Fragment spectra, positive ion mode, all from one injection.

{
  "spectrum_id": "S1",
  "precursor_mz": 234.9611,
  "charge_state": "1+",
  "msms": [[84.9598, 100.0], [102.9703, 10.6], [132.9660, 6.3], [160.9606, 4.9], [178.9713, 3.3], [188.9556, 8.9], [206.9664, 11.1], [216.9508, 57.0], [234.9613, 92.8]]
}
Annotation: Reads as inorganic or metal-containing ion. Retention time: 0.8 min.

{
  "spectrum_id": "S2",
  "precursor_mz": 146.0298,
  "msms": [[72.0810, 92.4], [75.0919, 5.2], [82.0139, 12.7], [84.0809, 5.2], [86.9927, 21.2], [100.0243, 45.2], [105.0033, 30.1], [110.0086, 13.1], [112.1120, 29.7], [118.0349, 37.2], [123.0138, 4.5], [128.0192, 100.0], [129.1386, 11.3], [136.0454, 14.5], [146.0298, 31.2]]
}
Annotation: Reads as magnesium adduct ion (MgC3H8NO4+). Retention time: 0.8 min.

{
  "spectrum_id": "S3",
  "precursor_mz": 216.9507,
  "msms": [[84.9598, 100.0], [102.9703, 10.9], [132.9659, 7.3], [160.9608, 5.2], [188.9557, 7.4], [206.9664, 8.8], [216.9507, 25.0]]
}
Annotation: Reads as inorganic or metal-containing ion. Retention time: 0.8 min.

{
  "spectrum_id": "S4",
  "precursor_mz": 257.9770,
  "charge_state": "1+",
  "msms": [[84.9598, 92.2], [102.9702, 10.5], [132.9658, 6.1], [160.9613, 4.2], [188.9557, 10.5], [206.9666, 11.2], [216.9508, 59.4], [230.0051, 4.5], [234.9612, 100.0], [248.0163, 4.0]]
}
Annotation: Reads as inorganic or metal-containing ion. Retention time: 0.8 min.

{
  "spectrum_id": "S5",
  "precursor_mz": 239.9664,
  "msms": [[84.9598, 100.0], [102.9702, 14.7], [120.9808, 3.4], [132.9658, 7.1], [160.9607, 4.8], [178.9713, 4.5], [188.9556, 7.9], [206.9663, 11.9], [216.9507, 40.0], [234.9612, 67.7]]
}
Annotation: Reads as inorganic or metal-containing ion. Retention time: 0.8 min.

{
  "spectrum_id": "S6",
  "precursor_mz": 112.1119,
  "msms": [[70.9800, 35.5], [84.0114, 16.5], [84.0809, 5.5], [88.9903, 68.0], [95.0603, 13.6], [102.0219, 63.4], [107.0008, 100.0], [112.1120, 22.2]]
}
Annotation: Ion formula C7H14N+; adduct and structure open. A better scan would help confirm this. Much of the strong signal is not assigned to this ion. Retention time: 0.9 min.

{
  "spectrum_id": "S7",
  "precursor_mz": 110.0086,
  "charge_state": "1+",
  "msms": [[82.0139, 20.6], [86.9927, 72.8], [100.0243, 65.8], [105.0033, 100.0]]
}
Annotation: Reads as magnesium adduct ion (MgC3H4NO2+). Retention time: 0.9 min.

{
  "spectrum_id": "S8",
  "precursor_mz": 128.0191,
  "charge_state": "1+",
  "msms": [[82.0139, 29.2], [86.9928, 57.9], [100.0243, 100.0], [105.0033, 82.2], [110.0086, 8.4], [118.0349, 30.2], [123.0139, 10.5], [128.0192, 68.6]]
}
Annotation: Reads as magnesium adduct ion (MgC3H6NO3+). Retention time: 0.9 min.

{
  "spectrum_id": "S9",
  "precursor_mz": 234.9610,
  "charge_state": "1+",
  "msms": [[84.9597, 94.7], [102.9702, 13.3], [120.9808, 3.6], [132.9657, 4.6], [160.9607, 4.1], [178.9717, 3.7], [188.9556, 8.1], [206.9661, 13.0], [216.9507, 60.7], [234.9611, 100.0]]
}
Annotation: Reads as inorganic or metal-containing ion. Retention time: 1.0 min.

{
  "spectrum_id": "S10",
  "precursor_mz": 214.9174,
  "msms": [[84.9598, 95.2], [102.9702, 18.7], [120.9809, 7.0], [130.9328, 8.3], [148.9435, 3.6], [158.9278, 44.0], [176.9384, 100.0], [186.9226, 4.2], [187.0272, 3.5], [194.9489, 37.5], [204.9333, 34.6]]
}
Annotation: Reads as inorganic or metal-containing ion. Retention time: 1.0 min.

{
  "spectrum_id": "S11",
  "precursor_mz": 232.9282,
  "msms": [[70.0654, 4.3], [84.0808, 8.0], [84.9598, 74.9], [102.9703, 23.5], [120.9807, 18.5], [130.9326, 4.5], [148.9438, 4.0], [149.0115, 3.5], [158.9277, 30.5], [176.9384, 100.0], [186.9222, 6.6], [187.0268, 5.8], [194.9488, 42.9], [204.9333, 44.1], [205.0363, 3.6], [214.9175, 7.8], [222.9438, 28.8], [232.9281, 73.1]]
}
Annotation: Reads as inorganic or metal-containing ion. Retention time: 1.0 min.

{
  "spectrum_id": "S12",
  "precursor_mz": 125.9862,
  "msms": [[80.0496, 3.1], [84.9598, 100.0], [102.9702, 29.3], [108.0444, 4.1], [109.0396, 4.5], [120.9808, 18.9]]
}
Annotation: Reads as calcium adduct ion (CaC3H4NO2+). Retention time: 1.0 min.

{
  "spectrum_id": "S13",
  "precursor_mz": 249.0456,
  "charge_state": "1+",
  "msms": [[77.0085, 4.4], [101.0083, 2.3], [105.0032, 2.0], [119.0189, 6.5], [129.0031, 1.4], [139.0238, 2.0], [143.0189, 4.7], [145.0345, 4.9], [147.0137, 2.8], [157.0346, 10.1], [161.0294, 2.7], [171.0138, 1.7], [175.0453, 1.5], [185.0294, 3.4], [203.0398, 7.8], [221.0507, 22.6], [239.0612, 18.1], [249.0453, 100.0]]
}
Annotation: Losses from the precursor: CO to 221.0507, CH2O2 to 203.0398, CH2O2 + H2O to 185.0294. Retention time: 1.1 min.

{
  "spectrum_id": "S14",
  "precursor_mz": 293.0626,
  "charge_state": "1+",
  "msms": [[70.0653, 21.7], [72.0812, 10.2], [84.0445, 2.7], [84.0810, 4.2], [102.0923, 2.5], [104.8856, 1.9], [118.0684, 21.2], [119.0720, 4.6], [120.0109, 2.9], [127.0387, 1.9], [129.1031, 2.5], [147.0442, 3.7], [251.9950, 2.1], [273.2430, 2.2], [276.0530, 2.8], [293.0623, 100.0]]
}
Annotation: Low-mass fragments fit 127.0387 C6H7O3+, 84.0810 C5H10N+, 84.0445 C4H6NO+, 72.0812 C4H10N+, 70.0653 C4H8N+. Possible markers: 84.0810 (lysine or pipecolate immonium), 70.0653 (proline immonium). Candidate ion formulas, none certain: C10H17N2O4S2+ (65% of fragment height). Retention time: 1.2 min.

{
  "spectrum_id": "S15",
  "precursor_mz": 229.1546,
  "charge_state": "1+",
  "msms": [[70.0654, 18.6, "C4H8N+"], [72.0809, 0.9], [86.0965, 3.7, "C5H12N+"], [114.0550, 2.7, "C5H8NO2+"], [114.0914, 1.0], [116.0705, 4.6, "C5H10NO2+"], [124.0757, 2.9, "C7H10NO+"], [142.0863, 25.9, "C7H12NO2+"], [170.0810, 1.6, "C8H12NO3+"], [229.1547, 100.0, "C11H21N2O3+ precursor"]]
}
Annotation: Tentatively Tmap, CC(C(=O)N1CCCC1C(=O)[O-])[N+](C)(C)C (C11H21N2O3, [M]+). Likely class: Carboxylic acids and derivatives. Retention time: 1.2 min.
Possible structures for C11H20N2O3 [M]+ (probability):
- Tmap, CC(C(=O)N1CCCC1C(=O)[O-])[N+](C)(C)C: 68%
- other: 32%

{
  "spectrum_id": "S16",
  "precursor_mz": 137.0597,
  "msms": [[91.0542, 100.0, "C7H7+"], [94.0651, 10.5], [109.0647, 5.1, "C7H9O+"], [110.0600, 7.8], [119.0491, 50.2, "C8H7O+"], [121.0647, 23.5], [137.0597, 65.7, "C8H9O2+ precursor"]]
}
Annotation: Tentatively Phenylacetic acid, O=C(O)Cc1ccccc1 (C8H8O2, [M+H]+). Retention time: 1.2 min.
Possible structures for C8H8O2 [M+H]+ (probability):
- Phenylacetic acid, O=C(O)Cc1ccccc1: 67%
- 2'-Hydroxyacetophenone, CC(=O)c1ccccc1O: 5%
- 3,4-Dihydroxystyrene, C=Cc1ccc(O)c(O)c1: 4%
- other: 24%

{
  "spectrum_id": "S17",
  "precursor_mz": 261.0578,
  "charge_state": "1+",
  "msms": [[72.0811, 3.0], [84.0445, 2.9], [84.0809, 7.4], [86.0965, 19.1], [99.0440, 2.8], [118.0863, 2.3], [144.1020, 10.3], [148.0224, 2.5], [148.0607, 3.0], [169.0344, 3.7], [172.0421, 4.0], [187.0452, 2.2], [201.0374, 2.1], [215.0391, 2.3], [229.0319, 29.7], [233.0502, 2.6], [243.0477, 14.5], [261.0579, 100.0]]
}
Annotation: Losses from the precursor: H2O to 243.0477, CH4O to 229.0319. Low-mass fragments fit 99.0440 C5H7O2+, 84.0445 C4H6NO+. Retention time: 1.3 min.

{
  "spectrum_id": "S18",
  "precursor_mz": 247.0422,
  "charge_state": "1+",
  "msms": [[72.0811, 7.0], [84.0446, 2.3], [85.0284, 1.2], [86.0966, 2.6], [100.0757, 3.5], [104.1069, 6.5], [115.0500, 2.5], [117.1026, 1.2], [130.0498, 1.3], [148.0602, 2.3], [156.9822, 2.1], [167.0319, 1.6, "C6H8NaO4+"], [169.0109, 1.2], [200.9729, 1.2], [229.0319, 33.8, "C7H10NaO7+"], [247.0424, 100.0, "C7H12NaO8+ precursor"]]
}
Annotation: C7H12NaO8+; most likely C7H12O8 as [M+Na]+. No structure assigned. A better scan would help confirm this. Retention time: 1.5 min.
Possible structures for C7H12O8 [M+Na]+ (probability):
- 2,3,4,5,6-pentahydroxy-7-oxoheptanoic acid, O=CC(O)C(O)C(O)C(O)C(O)C(=O)O: 5%
- 2,3-dihydroxy-3-(3,4,5-trihydroxyoxolan-2-yl)propanoic acid, O=C(O)C(O)C(O)C1OC(O)C(O)C1O: 5%
- O=C(O)OCC1OC(O)C(O)C(O)C1O: 5%
- other: 85%

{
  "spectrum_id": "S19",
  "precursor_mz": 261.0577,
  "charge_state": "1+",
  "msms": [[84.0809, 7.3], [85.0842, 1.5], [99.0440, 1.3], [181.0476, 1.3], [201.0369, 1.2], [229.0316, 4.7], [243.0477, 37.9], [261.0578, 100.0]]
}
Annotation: Losses from the precursor: H2O to 243.0477, CH4O to 229.0316. Retention time: 1.7 min.

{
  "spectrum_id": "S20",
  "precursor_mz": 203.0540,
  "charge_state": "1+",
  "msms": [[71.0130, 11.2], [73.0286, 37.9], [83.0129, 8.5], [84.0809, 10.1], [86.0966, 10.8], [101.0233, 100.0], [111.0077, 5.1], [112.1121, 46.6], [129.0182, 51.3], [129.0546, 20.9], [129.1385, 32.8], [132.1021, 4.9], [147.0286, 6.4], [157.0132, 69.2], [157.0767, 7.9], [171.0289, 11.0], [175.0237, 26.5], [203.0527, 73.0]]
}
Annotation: Losses from the precursor: C2H4 to 175.0237, C2H6O to 157.0132, C2H2O3 to 129.0546, C5H8O4 to 71.0130. Low-mass fragments fit 171.0289 C7H7O5+, 157.0132 C6H5O5+, 129.0546 C6H9O3+, 111.0077 C5H3O3+, 101.0233 C4H5O3+, 83.0129 C4H3O2+, 73.0286 C3H5O2+, 71.0130 C3H3O2+. Retention time: 1.7 min.

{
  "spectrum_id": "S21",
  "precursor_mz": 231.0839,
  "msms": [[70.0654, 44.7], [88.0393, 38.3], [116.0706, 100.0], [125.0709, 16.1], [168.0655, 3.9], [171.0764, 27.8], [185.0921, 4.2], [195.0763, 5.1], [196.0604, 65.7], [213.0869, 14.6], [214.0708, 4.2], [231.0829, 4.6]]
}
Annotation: Low-mass fragments fit 171.0764 C7H11N2O3+, 125.0709 C6H9N2O+, 88.0393 C3H6NO2+, 70.0654 C4H8N+. Possible markers: 70.0654 (proline immonium). Retention time: 1.7 min.

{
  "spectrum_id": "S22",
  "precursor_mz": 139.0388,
  "msms": [[83.0493, 32.1, "C5H7O+"], [92.0575, 3.6], [93.0335, 19.8, "C6H5O+"], [93.0699, 3.9], [94.0732, 9.2], [95.0491, 92.5, "C6H7O+"], [104.0575, 6.1], [105.0447, 3.0], [111.0440, 19.9, "C6H7O2+"], [121.0284, 24.3, "C7H5O2+"], [121.0395, 3.5], [121.0648, 25.7], [122.0681, 100.0], [139.0391, 13.6, "C7H7O3+ precursor"]]
}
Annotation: Ion formula C7H7O3+; adduct and structure open. Possibly formed in the source. Retention time: 1.7 min.

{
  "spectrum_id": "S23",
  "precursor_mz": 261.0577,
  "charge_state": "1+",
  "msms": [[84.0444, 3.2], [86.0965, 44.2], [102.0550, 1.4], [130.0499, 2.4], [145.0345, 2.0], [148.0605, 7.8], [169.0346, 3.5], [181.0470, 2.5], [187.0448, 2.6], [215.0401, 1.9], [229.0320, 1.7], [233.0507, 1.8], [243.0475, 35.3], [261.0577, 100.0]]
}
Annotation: Losses from the precursor: H2O to 243.0475. Low-mass fragments fit 130.0499 C5H8NO3+, 84.0444 C4H6NO+. Retention time: 2.0 min.

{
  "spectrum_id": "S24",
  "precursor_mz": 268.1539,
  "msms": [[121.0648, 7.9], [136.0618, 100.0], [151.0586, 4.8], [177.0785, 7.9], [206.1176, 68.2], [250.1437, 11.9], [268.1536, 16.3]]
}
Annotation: Ion formula probably C14H22NO4+. Retention time: 2.0 min.

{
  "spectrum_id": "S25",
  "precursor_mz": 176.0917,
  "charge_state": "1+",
  "msms": [[84.0445, 100.0, "C4H6NO+"], [85.0285, 6.1, "C4H5O2+"], [130.0499, 31.5, "C5H8NO3+"], [130.0863, 34.7, "C6H12NO2+"], [131.0339, 5.5, "C5H7O4+"], [159.0646, 4.4, "C7H11O4+"], [176.0916, 5.8, "C7H14NO4+ precursor"]]
}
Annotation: [M+H]+ of C7H13NO4, probably Poly(gamma-ethyl L-glutamate), CCOC(=O)CCC(N)C(=O)O. Retention time: 2.0 min.
Possible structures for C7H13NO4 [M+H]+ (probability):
- Poly(gamma-ethyl L-glutamate), CCOC(=O)CCC(N)C(=O)O: 77%
- other: 23%

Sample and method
Organism: Solanum lycopersicum
Acquired on: Q Exactive
Material: Leaves
Extract: methanol-water (1:1)
Method: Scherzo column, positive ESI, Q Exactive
Title: Tomato Endophyte Positive Mode
